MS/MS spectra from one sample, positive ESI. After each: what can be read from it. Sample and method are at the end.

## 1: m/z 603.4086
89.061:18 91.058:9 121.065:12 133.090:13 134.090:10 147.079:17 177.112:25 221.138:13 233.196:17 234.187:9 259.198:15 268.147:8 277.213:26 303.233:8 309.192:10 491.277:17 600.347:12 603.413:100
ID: The ion is C32H59O10+. A better scan would help confirm this. Elutes at 460 s.

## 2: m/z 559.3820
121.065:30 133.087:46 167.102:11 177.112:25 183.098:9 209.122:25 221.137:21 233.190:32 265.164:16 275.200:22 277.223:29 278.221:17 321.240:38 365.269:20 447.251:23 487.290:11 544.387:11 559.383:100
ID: Best ion formula, uncertain: C30H55O9+. A better scan would help confirm this. Elutes at 460 s.
Peaks: 121.065: C8H9O+; 133.087: C6H13O3+; 177.112: C8H17O4+; 221.137: C10H21O5+; 265.164: C12H25O6+; 275.200: C18H27O2+; 321.240: C20H33O3+; 365.269: C22H37O4+ loss of C8H18O5; 487.290: C25H43O9+ loss of C5H12; 559.383: C30H55O9+ precursor
Ranked candidates for C30H54O9 [M+H]+: CCCCCCCCc1ccc(OCCOCCOCCOCCOCCOCCOCCOCCO)cc1: 14%; Anapoe-X-114, CC(C)(C)CC(C)(C)c1ccc(OCCOCCOCCOCCOCCOCCOCCOCCO)cc1: 6%; CCCCCCCCCCc1ccc(OC(O)COCCOCCOCCOCCOCCOCCO)cc1: 5%; other: 75%

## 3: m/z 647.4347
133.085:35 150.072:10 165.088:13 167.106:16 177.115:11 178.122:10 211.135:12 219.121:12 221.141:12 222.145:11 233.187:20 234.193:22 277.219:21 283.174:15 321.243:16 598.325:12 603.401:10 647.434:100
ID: Best ion formula, uncertain: C34H63O11+. A better scan would help confirm this. Elutes at 461 s.

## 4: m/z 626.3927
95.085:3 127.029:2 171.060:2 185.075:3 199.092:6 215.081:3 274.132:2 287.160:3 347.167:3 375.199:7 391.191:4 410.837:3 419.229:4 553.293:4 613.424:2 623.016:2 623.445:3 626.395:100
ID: Small ions: 95.085 C7H11+. No formula scored well. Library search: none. Elutes at 464 s.

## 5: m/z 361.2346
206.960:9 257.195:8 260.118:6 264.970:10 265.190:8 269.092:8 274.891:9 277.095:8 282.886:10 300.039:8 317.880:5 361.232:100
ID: Best ion formula, uncertain: C20H34NaO4+. A better scan would help confirm this. Elutes at 465 s.

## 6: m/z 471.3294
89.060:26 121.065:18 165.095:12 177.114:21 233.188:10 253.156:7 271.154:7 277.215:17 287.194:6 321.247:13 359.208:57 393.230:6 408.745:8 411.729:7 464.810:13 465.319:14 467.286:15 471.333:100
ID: Best ion formula, uncertain: C26H47O7+. A better scan would help confirm this. Elutes at 467 s.
Peaks: 121.065: C8H9O+; 253.156: C18H21O+; 271.154: C14H23O5+; 277.215: C18H29O2+ loss of C8H18O5; 359.208: C18H31O7+ loss of C8H16; 471.333: C26H47O7+ precursor
Ranked candidates for C26H46O7 [M+H]+: CCCCCCCCc1ccc(OCCOCCOCCOCCOCCOCCO)cc1: 10%; CCCCCCCCOCCOCCOCCOCCOCCOCCOc1ccccc1: 10%; CC(C)(C)CC(C)(C)c1ccc(OCCOCCOCCOCCOCCOCCO)cc1: 8%; CC(C)CCCCCc1ccccc1OCCOCCOCCOCCOCCOCCO: 3%; other: 69%

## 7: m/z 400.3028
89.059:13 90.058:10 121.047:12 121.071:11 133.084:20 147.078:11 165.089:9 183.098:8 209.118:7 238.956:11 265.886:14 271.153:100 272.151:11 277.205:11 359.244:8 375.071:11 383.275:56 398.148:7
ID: Tentatively Triton X-45(n=4), CC(C)(C)CC(C)(C)c1ccc(OCCOCCOCCOCCO)cc1 (C22H38O5, [M+NH4]+). A better scan would help confirm this. Elutes at 467 s.
Peaks: 165.089: C10H13O2+; 209.118: C12H17O3+ loss of C10H25NO2; 271.153: C14H23O5+ loss of C8H19N; 272.151: C13H22NO5+ loss of C9H20; 383.275: C22H39O5+ loss of NH3
Ranked candidates for C22H38O5 [M+NH4]+: Triton X-45(n=4), CC(C)(C)CC(C)(C)c1ccc(OCCOCCOCCOCCO)cc1: 52%; other: 48%

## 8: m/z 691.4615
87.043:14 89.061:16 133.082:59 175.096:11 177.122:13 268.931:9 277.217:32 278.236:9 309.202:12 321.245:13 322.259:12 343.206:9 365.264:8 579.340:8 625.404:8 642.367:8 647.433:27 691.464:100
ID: Best ion formula, uncertain: C36H67O12+. A better scan would help confirm this. Elutes at 468 s.

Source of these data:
Species: Citrus sinensis
Instrument: maXis 4G
Material: leaf
Extract: ethanol (100%)
Data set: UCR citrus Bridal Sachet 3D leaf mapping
